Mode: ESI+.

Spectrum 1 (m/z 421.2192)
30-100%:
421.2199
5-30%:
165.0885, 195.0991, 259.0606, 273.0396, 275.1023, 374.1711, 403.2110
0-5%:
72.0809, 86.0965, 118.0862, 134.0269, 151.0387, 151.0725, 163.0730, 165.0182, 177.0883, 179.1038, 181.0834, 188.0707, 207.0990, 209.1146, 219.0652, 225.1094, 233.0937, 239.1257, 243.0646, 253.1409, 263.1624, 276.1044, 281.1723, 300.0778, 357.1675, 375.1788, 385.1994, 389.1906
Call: Low-mass fragments fit 118.0862 C5H12NO2+, 86.0965 C5H12N+, 72.0809 C4H10N+. Often a marker: 86.0965 (leucine or isoleucine immonium); isomers are possible. No confident formula. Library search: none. RT 3.5 min.

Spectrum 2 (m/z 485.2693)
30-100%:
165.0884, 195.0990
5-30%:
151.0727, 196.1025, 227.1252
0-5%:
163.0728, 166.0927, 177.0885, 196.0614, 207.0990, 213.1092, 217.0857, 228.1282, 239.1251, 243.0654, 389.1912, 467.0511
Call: No confident formula. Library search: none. RT 3.5 min.

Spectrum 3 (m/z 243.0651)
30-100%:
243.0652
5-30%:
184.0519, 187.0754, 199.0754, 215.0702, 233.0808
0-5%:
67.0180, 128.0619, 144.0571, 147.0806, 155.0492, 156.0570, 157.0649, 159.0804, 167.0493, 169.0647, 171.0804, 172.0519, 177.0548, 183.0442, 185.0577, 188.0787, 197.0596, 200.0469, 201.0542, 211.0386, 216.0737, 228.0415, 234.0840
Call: Likely formula C14H10O4 ([M+H]+, ion C14H11O4+). RT 3.5 min.
Annotated peaks: 243.0652 = C14H11O4+ precursor; 215.0702 = C13H11O3+ (loss of CO); 199.0754 = C13H11O2+ (loss of CO2); 197.0596 = C13H9O2+ (loss of CH2O2); 187.0754 = C12H11O2+ (loss of C2O2); 184.0519 = C12H8O2+•; 183.0442 = C12H7O2+ (loss of C2H4O2); 177.0548 = C10H9O3+ (loss of C4H2O); 171.0804 = C12H11O+ (loss of C2O3); 169.0647 = C12H9O+ (loss of C2H2O3); 167.0493 = C12H7O+ (loss of C2H4O3); 159.0804 = C11H11O+ (loss of C3O3); 157.0649 = C11H9O+ (loss of C3H2O3); 155.0492 = C11H7O+ (loss of C3H4O3); 67.0180 = C4H3O+ (loss of C10H8O3)

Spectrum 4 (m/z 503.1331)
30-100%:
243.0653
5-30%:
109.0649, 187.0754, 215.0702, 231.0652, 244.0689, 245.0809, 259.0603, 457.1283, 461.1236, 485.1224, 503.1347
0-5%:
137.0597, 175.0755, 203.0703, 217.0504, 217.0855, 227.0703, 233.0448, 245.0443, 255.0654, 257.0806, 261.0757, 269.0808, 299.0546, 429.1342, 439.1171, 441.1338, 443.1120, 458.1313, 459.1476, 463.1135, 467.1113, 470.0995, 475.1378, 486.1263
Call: Likely formula C28H22O9 ([M+H]+, ion C28H23O9+). RT 3.5 min.
Annotated peaks: 503.1347 = C28H23O9+ precursor; 485.1224 = C28H21O8+ (loss of H2O); 461.1236 = C26H21O8+ (loss of C2H2O); 457.1283 = C27H21O7+ (loss of CH2O2); 259.0603 = C14H11O5+; 245.0809 = C14H13O4+; 243.0653 = C14H11O4+; 231.0652 = C13H11O4+; 215.0702 = C13H11O3+; 187.0754 = C12H11O2+; 109.0649 = C7H9O+

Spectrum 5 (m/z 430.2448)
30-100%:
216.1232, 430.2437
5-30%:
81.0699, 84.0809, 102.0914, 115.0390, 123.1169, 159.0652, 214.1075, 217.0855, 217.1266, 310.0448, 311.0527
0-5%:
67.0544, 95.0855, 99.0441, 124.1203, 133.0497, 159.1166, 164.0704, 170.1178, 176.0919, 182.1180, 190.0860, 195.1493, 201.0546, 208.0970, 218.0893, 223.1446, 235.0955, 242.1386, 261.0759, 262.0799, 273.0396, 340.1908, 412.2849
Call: [M+H]+ of C21H35NO8, probably COC(=O)CCC(=O)OCCN1C(C)(C)CC(OC(=O)CCC(=O)OC)CC1(C)C. RT 3.5 min.
Annotated peaks: 430.2437 = C21H36NO8+ precursor; 242.1386 = C12H20NO4+ (loss of C9H16O4); 217.0855 = C13H13O3+; 216.1232 = C10H18NO4+; 214.1075 = C10H16NO4+; 176.0919 = C7H14NO4+; 159.0652 = C7H11O4+ (*CCOC(=O)CCC(=O)OC); 123.1169 = C9H15+; 115.0390 = C5H7O3+ (*C(=O)CCC(=O)OC); 102.0914 = C5H12NO+; 84.0809 = C5H10N+ tetrahydropyridinium (piperidine type); 81.0699 = C6H9+
Structure candidates for C21H35NO8 [M+H]+, most likely first: COC(=O)CCC(=O)OCCN1C(C)(C)CC(OC(=O)CCC(=O)OC)CC1(C)C: 75%; other: 25%

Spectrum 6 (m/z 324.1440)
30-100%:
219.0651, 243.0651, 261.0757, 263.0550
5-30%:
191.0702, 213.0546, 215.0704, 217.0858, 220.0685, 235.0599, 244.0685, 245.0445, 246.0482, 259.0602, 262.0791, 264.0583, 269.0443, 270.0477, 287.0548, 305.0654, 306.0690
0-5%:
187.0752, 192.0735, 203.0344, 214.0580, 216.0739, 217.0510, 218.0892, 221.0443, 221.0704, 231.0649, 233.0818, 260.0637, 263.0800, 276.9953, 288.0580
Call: Tentative composition C16H22NO6+. RT 3.5 min.
Annotated peaks: 261.0757 = C14H13O5+ (loss of C2H9NO); 243.0651 = C14H11O4+ (loss of C2H11NO2); 235.0599 = C12H11O5+ (loss of C4H11NO); 233.0818 = C13H13O4+ (loss of C3H9NO2); 219.0651 = C12H11O4+ (loss of C4H11NO2); 217.0858 = C13H13O3+ (loss of C3H9NO3); 215.0704 = C13H11O3+ (loss of C3H11NO3); 213.0546 = C13H9O3+ (loss of C3H13NO3); 191.0702 = C11H11O3+ (loss of C5H11NO3)

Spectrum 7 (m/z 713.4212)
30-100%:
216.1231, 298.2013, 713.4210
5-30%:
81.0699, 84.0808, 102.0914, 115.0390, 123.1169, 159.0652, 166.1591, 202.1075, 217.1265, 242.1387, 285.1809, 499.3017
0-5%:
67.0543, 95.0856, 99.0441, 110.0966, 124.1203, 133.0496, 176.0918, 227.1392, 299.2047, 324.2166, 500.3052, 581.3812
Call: Tentative composition C36H61N2O12+. RT 3.4 min.
Annotated peaks: 713.4210 = C36H61N2O12+ precursor; 499.3017 = C25H43N2O8+; 298.2013 = C16H28NO4+; 285.1809 = C14H25N2O4+; 242.1387 = C12H20NO4+; 216.1231 = C10H18NO4+; 202.1075 = C9H16NO4+; 166.1591 = C11H20N+; 159.0652 = C7H11O4+; 123.1169 = C9H15+; 115.0390 = C5H7O3+; 102.0914 = C5H12NO+; 84.0808 = C5H10N+; 81.0699 = C6H9+

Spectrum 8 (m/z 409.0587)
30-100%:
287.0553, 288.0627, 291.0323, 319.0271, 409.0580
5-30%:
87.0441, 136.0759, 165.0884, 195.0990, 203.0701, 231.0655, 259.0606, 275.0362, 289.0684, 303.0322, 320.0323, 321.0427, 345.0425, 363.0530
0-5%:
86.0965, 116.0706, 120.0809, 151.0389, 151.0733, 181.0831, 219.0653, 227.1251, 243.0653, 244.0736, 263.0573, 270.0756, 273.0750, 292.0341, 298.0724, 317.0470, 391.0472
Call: Likely formula C18H16O9S ([M+H]+, ion C18H17O9S+). RT 3.5 min.
Annotated peaks: 409.0580 = C18H17O9S+ precursor; 391.0472 = C18H15O8S+ (loss of H2O); 363.0530 = C17H15O7S+ (loss of CH2O2); 345.0425 = C17H13O6S+ (loss of CH2O2 + H2O); 321.0427 = C15H13O6S+ (loss of C3H4O3); 319.0271 = C15H11O6S+ (loss of C3H6O3); 303.0322 = C15H11O5S+ (loss of C3H6O4); 291.0323 = C14H11O5S+ (loss of C4H6O4); 288.0627 = C15H12O6+•; 287.0553 = C15H11O6+ (loss of C3H6O3S); 273.0750 = C15H13O5+ (loss of C3H4O4S); 259.0606 = C14H11O5+ (loss of C4H6O4S); 231.0655 = C13H11O4+ (loss of C5H6O5S); 219.0653 = C12H11O4+ (loss of C6H6O5S); 203.0701 = C12H11O3+; 87.0441 = C4H7O2+

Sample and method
Species: Alternaria
Acquired on: Q Exactive
Study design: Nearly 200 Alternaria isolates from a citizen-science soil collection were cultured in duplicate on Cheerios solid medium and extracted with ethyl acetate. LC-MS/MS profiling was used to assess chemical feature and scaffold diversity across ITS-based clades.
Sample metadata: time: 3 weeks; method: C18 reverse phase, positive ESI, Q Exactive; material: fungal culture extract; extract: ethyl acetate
Study: Chemical and Genetic Fungal Diversity
